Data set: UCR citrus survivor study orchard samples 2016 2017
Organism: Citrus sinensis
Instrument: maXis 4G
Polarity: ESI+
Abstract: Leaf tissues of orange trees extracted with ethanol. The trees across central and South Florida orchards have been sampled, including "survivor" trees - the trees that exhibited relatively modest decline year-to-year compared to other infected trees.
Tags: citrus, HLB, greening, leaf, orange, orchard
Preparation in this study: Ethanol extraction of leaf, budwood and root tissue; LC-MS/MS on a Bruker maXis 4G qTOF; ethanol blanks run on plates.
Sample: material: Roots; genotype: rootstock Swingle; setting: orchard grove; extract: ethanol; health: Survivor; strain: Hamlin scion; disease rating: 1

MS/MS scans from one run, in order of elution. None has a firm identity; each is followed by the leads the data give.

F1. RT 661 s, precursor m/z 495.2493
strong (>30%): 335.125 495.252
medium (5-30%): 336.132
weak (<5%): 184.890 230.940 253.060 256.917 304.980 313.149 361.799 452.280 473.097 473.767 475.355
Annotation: Candidate ion formulas, none certain: C28H35N2O6+ (score 0.08, explains 51%). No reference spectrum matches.

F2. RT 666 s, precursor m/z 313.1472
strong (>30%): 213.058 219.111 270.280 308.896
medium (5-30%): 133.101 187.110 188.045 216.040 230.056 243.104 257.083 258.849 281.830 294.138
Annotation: Losses from the precursor: C4H8 to 257.083. Small ions: 133.101 C10H13+. Formula: undetermined. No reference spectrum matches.

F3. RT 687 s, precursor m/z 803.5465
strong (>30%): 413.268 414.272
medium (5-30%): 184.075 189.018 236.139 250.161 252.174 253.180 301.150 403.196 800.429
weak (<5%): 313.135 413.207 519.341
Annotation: Ion formula probably C48H76NaO8+. Confidence 0.67.
Peaks:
- 519.341 C32H48NaO4+

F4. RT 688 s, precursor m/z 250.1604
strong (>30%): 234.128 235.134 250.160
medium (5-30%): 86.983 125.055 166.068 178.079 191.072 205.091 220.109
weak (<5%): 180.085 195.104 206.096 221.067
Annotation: Ion formula probably C18H20N+. This spectrum alone may not be enough to confirm it. Confidence 0.55.
Peaks:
- 206.096 C15H12N+ (loss of C3H8)
- 234.128 C17H16N+ (loss of CH4)
- 250.160 precursor

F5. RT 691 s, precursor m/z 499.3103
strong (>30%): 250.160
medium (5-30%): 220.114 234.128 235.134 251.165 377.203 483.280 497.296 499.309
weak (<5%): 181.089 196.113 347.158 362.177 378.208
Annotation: Ion formula probably C36H39N2+. Confidence 0.61.
Peaks:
- 234.128 C17H16N+
- 250.160 C18H20N+
- 377.203 C27H25N2+ (loss of C9H14)
- 483.280 C35H35N2+ (loss of CH4)
- 499.309 precursor

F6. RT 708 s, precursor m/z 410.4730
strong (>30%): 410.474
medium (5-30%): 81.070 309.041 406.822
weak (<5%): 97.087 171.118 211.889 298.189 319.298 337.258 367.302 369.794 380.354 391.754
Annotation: Small ions: 81.070 C6H9+. Formula: undetermined. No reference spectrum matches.

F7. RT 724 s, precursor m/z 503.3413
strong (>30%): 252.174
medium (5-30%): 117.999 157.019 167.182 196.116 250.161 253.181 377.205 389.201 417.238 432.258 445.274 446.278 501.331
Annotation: Ion formula probably C36H43N2+. Confidence 0.65.
Peaks:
- 250.161 C18H20N+
- 252.174 C18H22N+
- 389.201 C28H25N2+ (loss of C8H18)

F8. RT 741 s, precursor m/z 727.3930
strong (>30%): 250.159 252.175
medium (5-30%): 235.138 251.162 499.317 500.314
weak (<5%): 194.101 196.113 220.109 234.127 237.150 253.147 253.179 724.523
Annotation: Candidate ion formulas, none certain: C44H59N2O3S2+ (score 0.12, explains 91%). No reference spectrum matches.

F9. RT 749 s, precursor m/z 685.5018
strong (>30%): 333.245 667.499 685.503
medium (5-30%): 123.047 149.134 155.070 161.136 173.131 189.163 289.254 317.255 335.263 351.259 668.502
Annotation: Formula: undetermined. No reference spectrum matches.

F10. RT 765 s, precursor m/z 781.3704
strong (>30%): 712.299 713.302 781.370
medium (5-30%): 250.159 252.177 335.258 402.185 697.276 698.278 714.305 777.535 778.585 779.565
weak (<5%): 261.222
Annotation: Likely formula C48H54O8 ([M+Na]+, ion C48H54NaO8+). This scan alone may not settle the call. Confidence 0.85.
Possible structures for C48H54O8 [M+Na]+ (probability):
- 0.19 Marshdimerin, C=CC(C)(C)Oc1c2c(c(Oc3c4c(c(C(C)(C)C=C)c5oc(=O)c(C(C)(C)C=C)cc35)OC(C)(C)C=C4)c3oc(=O)c(C(C)(C)C=C)cc13)OC(C)(C)C=C2
- 0.81 other
Peaks:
- 261.222 C18H29O+
- 335.258 C21H35O3+
- 697.276 C42H42NaO8+ (loss of C6H12)
- 713.302 C43H46NaO8+ (loss of C5H8)
- 781.370 precursor

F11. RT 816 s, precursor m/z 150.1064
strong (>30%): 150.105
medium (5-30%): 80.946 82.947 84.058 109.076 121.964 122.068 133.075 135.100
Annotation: Formula: undetermined. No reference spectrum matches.

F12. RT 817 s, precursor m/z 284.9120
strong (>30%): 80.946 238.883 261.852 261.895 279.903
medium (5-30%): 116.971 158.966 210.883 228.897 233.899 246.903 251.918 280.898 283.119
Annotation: Formula: undetermined. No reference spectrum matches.

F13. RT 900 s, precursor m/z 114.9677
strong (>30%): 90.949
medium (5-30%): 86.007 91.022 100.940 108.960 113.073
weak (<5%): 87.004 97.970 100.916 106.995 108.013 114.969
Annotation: Reads as inorganic or metal-containing ion. Confidence 0.80.

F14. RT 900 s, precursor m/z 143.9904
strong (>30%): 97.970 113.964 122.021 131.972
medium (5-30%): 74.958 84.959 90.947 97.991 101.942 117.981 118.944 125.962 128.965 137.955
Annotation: Reads as inorganic or metal-containing ion. This scan alone may not settle the call. Confidence 0.74.

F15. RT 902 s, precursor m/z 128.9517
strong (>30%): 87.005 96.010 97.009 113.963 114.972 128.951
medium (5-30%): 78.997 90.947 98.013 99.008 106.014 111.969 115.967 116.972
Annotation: Formula: undetermined. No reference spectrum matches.
